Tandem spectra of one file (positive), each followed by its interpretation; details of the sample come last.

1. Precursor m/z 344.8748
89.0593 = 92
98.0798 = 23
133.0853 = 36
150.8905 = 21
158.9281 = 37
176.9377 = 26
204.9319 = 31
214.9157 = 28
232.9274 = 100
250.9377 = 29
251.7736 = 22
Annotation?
Likely inorganic or metal-containing ion. tR 842 s. Energy setting: 35.

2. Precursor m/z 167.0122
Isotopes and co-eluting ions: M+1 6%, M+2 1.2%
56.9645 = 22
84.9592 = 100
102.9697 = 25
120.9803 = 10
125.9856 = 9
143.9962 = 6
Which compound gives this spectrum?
Likely inorganic or metal-containing ion. tR 842 s. Energy setting: 35.

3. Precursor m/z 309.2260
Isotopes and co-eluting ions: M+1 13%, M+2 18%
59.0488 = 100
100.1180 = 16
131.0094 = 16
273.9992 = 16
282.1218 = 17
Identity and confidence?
Tentatively PPG (5), CC(O)COC(C)COC(C)COC(C)COC(C)CO (C15H32O6, [M+H]+). tR 843 s. Energy setting: 35.
Structure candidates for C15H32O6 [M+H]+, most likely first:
PPG (5), CC(O)COC(C)COC(C)COC(C)COC(C)CO (65%)
other (35%)
Fragment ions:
59.0488 C3H7O+

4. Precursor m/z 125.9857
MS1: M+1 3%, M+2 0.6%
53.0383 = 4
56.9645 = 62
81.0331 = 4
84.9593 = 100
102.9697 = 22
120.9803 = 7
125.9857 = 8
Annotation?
Probably not a sample metabolite as such: calcium adduct ion, CaC3H4NO2+. tR 843 s. Energy setting: 35.

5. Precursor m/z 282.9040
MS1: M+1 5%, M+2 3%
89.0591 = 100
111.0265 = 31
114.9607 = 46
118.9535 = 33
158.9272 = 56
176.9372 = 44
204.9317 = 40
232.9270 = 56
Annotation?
Likely inorganic or metal-containing ion. tR 843 s. Energy setting: 35.

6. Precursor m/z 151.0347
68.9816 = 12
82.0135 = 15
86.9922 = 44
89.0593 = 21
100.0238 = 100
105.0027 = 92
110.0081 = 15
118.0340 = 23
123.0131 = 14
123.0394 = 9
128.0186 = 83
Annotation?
Probably not a sample metabolite as such: magnesium adduct ion, MgC5H7N2O2+. The spectrum may be mixed. tR 843 s. Energy setting: 35.

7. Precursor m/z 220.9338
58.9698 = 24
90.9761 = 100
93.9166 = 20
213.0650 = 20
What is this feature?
Likely inorganic or metal-containing ion. tR 843 s. Energy setting: 35.

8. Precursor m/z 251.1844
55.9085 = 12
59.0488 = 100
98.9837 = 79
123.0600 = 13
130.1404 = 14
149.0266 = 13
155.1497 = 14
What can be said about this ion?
Ion C12H27O5+, likely [M+H]+ of C12H26O5; structure open. Much of the strong signal is not assigned to this ion. The spectrum may be mixed. tR 843 s. Energy setting: 35.

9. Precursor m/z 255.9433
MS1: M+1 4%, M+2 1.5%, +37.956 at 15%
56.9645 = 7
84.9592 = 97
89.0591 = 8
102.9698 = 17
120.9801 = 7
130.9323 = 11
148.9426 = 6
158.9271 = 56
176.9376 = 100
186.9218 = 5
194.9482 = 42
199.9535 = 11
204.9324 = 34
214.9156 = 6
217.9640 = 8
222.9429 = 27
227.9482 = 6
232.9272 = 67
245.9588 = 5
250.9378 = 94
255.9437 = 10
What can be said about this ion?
Likely inorganic or metal-containing ion. tR 844 s. Energy setting: 35.

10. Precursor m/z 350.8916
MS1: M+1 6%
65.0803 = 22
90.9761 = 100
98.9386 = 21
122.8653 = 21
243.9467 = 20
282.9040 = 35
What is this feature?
Likely inorganic or metal-containing ion. tR 844 s. Energy setting: 35.

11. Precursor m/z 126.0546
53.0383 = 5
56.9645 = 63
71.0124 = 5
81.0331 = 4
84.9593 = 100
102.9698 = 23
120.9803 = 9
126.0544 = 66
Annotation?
Composition C6H8NO2+; not identified further. Much of the strong signal is not assigned to this ion. The spectrum may be mixed. tR 844 s. Energy setting: 35.

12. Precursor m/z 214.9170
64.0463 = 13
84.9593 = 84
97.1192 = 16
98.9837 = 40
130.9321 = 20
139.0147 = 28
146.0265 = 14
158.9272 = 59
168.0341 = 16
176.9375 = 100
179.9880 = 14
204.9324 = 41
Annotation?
Likely inorganic or metal-containing ion. tR 844 s. Energy setting: 35.

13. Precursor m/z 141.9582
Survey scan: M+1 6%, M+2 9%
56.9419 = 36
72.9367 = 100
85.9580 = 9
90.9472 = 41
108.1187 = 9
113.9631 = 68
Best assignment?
Likely inorganic or metal-containing ion. tR 844 s. Energy setting: 35.

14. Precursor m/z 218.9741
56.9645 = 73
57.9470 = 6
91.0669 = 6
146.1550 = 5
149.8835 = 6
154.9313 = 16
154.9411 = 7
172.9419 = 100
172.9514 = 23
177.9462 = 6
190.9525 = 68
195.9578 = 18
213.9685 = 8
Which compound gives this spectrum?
Likely inorganic or metal-containing ion. tR 844 s. Energy setting: 35.

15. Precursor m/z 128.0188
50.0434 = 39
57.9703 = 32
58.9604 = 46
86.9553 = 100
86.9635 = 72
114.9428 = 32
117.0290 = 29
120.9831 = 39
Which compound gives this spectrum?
Likely inorganic or metal-containing ion. This scan alone may not settle the call. The spectrum may be mixed. tR 844 s. Energy setting: 35.

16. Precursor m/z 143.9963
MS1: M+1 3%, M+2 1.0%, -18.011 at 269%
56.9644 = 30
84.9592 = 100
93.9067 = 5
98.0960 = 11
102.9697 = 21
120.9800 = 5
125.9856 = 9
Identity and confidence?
Likely inorganic or metal-containing ion. tR 845 s. Energy setting: 35.

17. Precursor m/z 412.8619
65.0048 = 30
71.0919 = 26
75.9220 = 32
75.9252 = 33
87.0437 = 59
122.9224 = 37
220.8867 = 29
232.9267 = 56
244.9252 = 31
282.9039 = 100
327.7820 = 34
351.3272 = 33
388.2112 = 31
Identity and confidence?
Likely inorganic or metal-containing ion. tR 845 s. Energy setting: 35.

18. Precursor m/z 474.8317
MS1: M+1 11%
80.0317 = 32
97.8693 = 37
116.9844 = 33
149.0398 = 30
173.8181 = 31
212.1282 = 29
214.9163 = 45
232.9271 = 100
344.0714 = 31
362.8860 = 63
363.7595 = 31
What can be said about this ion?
Likely inorganic or metal-containing ion. tR 845 s. Energy setting: 35.

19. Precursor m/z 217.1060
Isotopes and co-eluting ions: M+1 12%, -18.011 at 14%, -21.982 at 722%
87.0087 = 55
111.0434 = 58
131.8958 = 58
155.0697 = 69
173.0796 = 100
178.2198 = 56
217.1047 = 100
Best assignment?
Ion formula probably C10H17O5+. This spectrum alone may not be enough to confirm it. tR 845 s. Energy setting: 35.
Structure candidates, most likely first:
bis(2-hydroxyethyl) hexanedioate, O=C(CCCCC(=O)OCCO)OCCO as [M+H-H2O]+ (7%)
Lactone G (AA-DEG), O=C1CCCCC(=O)OCCOCCO1 as [M+H]+ (7%)
6-[2-(2-hydroxyethoxy)ethoxy]-6-oxohexanoic acid, O=C(O)CCCCC(=O)OCCOCCO as [M+H-H2O]+ (5%)
other (81%)
Fragment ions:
111.0434 C6H7O2+
155.0697 C8H11O3+ loss of C2H6O2
173.0796 C8H13O4+ loss of C2H4O
217.1047 precursor

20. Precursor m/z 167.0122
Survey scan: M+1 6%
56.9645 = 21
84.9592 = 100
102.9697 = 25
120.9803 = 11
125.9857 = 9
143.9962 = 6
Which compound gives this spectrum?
Probably not a sample metabolite as such: calcium adduct ion, CaC5H7N2O2+. tR 845 s. Energy setting: 35.

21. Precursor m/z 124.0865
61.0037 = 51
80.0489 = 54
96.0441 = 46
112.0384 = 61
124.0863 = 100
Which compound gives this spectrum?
Ion formula probably C6H10N3+. The spectrum may be mixed. tR 845 s. Energy setting: 35.

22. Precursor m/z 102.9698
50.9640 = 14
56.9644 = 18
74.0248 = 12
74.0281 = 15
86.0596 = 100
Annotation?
Losses from the precursor: CH2O2 to 56.9644. tR 846 s. Energy setting: 35.

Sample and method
Source: Homo sapiens
Acquired on: Obitrap ID-X Tribrid
Study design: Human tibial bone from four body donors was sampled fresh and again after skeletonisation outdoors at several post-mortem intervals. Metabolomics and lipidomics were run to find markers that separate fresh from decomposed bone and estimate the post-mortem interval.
Clinical group: deceased body donor
Time: 834 days post-mortem
Method: HILIC, positive ESI, metabolomics
Decomposition stage: Skeletonised
Material: tibial bone
Dataset: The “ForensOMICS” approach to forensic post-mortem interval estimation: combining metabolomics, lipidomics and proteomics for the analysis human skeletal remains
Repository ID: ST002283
